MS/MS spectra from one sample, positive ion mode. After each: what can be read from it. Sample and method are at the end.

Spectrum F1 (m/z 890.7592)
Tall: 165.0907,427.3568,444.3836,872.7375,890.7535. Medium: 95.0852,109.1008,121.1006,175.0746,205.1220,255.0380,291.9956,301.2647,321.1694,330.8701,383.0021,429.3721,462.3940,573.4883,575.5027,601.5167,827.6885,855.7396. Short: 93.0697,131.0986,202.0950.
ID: Best ion formula, uncertain: C55H102NO7+. The selected precursor is its M+2 isotope peak. Retention 621 s. Energy setting: 35.

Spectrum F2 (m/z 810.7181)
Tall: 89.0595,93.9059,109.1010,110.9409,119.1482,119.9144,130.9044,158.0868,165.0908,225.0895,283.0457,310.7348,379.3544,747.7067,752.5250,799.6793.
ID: Best ion formula, uncertain: C49H96NO7+. A better scan would help confirm this. Retention 622 s. Energy setting: 35.

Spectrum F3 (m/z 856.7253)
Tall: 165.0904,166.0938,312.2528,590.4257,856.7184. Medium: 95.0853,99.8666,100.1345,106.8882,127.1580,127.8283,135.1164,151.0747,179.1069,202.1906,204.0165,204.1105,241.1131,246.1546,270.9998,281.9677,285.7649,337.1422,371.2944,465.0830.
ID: Best ion formula, uncertain: C50H98NO9+. A better scan would help confirm this. Retention 622 s. Energy setting: 35.

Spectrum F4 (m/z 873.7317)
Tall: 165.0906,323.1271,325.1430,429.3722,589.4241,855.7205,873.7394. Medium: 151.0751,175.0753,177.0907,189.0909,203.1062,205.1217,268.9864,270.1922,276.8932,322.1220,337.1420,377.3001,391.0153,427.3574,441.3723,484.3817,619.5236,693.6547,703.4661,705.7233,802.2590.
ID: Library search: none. Formula: undetermined. Losses from the precursor: H2O to 855.7205. By mass alone: 165.0906 C10H13O2+, 151.0751 C9H11O2+. Retention 623 s. Energy setting: 35.

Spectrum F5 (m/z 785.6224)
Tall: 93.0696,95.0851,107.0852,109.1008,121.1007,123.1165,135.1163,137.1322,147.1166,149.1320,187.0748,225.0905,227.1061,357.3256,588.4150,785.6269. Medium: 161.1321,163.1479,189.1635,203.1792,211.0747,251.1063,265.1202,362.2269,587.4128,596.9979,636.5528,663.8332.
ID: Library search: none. Formula: undetermined. By mass alone: 163.1479 C12H19+, 161.1321 C12H17+, 149.1320 C11H17+, 147.1166 C11H15+, 137.1322 C10H17+, 135.1163 C10H15+, 123.1165 C9H15+, 121.1007 C9H13+, 109.1008 C8H13+, 107.0852 C8H11+, 95.0851 C7H11+, 93.0696 C7H9+. Retention 623 s. Energy setting: 35.

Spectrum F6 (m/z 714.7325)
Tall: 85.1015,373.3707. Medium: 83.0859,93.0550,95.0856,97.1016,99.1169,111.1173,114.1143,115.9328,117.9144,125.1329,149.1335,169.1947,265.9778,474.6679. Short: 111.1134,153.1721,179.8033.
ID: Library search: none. Formula: undetermined. By mass alone: 169.1947 C12H25+, 99.1169 C7H15+, 95.0856 C7H11+. Retention 623 s. Energy setting: 35.

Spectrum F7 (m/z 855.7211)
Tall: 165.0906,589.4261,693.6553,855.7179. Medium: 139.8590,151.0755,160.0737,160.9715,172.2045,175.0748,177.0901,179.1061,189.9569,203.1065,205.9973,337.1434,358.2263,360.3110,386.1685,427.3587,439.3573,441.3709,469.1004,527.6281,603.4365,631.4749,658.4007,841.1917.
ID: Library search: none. Formula: undetermined. By mass alone: 165.0906 C10H13O2+, 151.0755 C9H11O2+. Retention 623 s. Energy setting: 35.

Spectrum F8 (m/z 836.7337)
Tall: 89.0594,109.1009 [C8H13+],121.1009 [C9H13+],123.1164 [C9H15+],133.0854,177.1117,187.0751 [C12H11O2+],197.0594 [C13H9O2+]. Medium: 95.0852 [C7H11+],141.0691 [C11H9+],149.1319 [C11H17+],156.1057,162.9914,169.0645 [C12H9O+],171.8335,215.0702 [C13H11O3+],221.1380,225.0904 [C15H13O2+],251.1062 [C17H15O2+],271.1155,283.7208,323.6738,341.3433,502.0812,537.4489 [C33H61O5+],550.7415,563.4650 [C35H63O5+],677.9203.
ID: Best ion formula, uncertain: C51H98NO7+. Retention 624 s. Energy setting: 35.

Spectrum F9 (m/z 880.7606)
Tall: 95.0852 [C7H11+],97.1008 [C7H13+],133.0856,139.0589 [C4H11O5+],149.1322 [C11H17+],165.0900 [C10H13O2+],173.9538,191.8876,252.0689,282.1924,310.7932,429.7882,431.3875 [C29H51O2+],549.8432,862.7883. Medium: 115.0373.
ID: C53H102NO8+; most likely C53H98O8 as [M+NH4]+. No structure assigned. A better scan would help confirm this. Retention 624 s. Energy setting: 35.

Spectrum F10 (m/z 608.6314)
Tall: 89.0594,133.0855,268.2992 [C18H38N+],340.3582,590.6230 [C40H80NO+ (loss of H2O)],608.6339 [precursor]. Medium: 78.0612,128.1244,180.7926,294.7912,464.0016,516.9026.
ID: C40H82NO2+; most likely C40H81NO2 as [M+H]+. No structure assigned. A better scan would help confirm this. Retention 624 s. Energy setting: 35.
Chance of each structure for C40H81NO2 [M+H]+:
  N-[(2S,3R)-3-hydroxyoctadecan-2-yl]docosanamide, CCCCCCCCCCCCCCCCCCCCCC(=O)NC(C)C(O)CCCCCCCCCCCCCCC: 30%
  CCCCCCCCCCCCCCCCCCCCCC(=O)NC(CO)CCCCCCCCCCCCCCCC (in silico): 4%
  none of these: 66%

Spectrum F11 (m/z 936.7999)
Tall: 165.0907 [C10H13O2+],427.3566 [C29H47O2+],429.3721 [C29H49O2+]. Medium: 177.0907 [C11H13O2+],205.1219 [C13H17O2+],589.4232,855.7182 [C58H95O4+ (loss of C2H11NO2)]. Short: 179.1064,203.1066,323.1270 [C20H19O4+],325.1431 [C20H21O4+],371.2939,445.3666,693.6511,873.7260.
ID: Best ion formula, uncertain: C60H106NO6+. Retention 624 s. Energy setting: 35.

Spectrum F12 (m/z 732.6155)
Tall: 102.9845 [C3H3O2S+],120.9950 [C3H5O3S+],193.0160 [C6H9O5S+]. Medium: 85.1009 [C6H13+],89.0594,133.0855,177.1117,211.0267 [C6H11O6S+],373.2775,463.3093,547.3314,715.5176. Short: 97.1009 [C7H13+],111.1166 [C8H15+].
ID: Best ion formula, uncertain: C42H86NO6S+. Retention 625 s. Energy setting: 35.
Chance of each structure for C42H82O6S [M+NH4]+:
  octadecyl 3-(3-octadecoxy-3-oxopropyl)sulfonylpropanoate, CCCCCCCCCCCCCCCCCCOC(=O)CCS(=O)(=O)CCC(=O)OCCCCCCCCCCCCCCCCCC: 23%
  none of these: 77%

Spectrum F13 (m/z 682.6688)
Tall: 89.0593,664.6595 [C43H86NO3+ (loss of H2O)],682.6693 [precursor]. Medium: 85.1008 [C6H13+],87.0437 [C4H7O2+],133.0854,177.1116,221.1377,264.2680 [C18H34N+],265.2526 [C18H33O+],282.2787 [C18H36NO+],300.2888 [C18H38NO2+],369.3512 [C27H45+],382.4036 [C25H52NO+],646.6490 [C43H84NO2+ (loss of 2 H2O)]. Short: 81.0696,83.0852 [C6H11+],95.0852,117.0907 [C6H13O2+],252.2671,296.2943,318.2993 [C18H40NO3+],496.2681,497.2720,609.3987,628.6378,664.5939,665.4607.
ID: C43H88NO4+; most likely C43H87NO4 as [M+H]+. No structure assigned. The spectrum may be mixed. Retention 625 s. Energy setting: 35.

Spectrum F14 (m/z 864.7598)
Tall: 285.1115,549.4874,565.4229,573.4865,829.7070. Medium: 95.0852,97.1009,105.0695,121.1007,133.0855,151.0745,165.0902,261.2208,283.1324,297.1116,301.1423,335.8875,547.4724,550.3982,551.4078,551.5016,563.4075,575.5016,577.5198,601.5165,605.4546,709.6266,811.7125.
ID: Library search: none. Formula: undetermined. By mass alone: 121.1007 C9H13+, 105.0695 C8H9+, 97.1009 C7H13+, 95.0852 C7H11+. The spectrum may be mixed. Retention 626 s. Energy setting: 35.

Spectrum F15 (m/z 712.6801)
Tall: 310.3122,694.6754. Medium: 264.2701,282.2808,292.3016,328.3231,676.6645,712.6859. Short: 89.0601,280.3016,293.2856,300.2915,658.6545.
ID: Ion formula C44H90NO5+; adduct and structure open. A better scan would help confirm this. Retention 627 s. Energy setting: 35.

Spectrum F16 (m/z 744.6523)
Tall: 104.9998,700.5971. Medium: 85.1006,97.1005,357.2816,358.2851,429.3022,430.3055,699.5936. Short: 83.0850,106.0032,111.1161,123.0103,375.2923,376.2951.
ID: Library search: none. Formula: undetermined. By mass alone: 97.1005 C7H13+, 85.1006 C6H13+. Retention 627 s. Energy setting: 35.

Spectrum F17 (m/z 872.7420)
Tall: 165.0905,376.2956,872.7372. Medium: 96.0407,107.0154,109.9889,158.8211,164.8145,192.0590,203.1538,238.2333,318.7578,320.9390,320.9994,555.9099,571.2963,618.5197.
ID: Best ion formula, uncertain: C55H99O7+. The selected precursor is its M+1 isotope peak. Retention 627 s. Energy setting: 35.

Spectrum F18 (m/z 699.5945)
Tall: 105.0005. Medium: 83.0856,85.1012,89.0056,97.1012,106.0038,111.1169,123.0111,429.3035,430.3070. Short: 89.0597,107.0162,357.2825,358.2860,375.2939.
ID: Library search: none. Formula candidates: C42H83O5S+, score 0.18. By mass alone: 111.1169 C8H15+, 97.1012 C7H13+, 85.1012 C6H13+, 83.0856 C6H11+. Retention 627 s. Energy setting: 35.

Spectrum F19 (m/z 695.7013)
Tall: 264.2680 [C18H34N+],632.6330 [C42H82NO2+ (loss of C2H9NO)]. Medium: 252.2681 [C17H34N+],282.2786 [C18H36NO+],614.6226 [C42H80NO+ (loss of C2H11NO2)].
ID: C44H91N2O3+; most likely C44H87NO3 as [M+NH4]+. No structure assigned. Retention 628 s. Energy setting: 35.

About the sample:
Sample origin: Homo sapiens
MS platform: Obitrap ID-X Tribrid
Clinical group: deceased body donor
Time: 219 days post-mortem
Material: tibial bone
Method: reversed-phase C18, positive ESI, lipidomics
Decomposition stage: Skeletonised
Dataset: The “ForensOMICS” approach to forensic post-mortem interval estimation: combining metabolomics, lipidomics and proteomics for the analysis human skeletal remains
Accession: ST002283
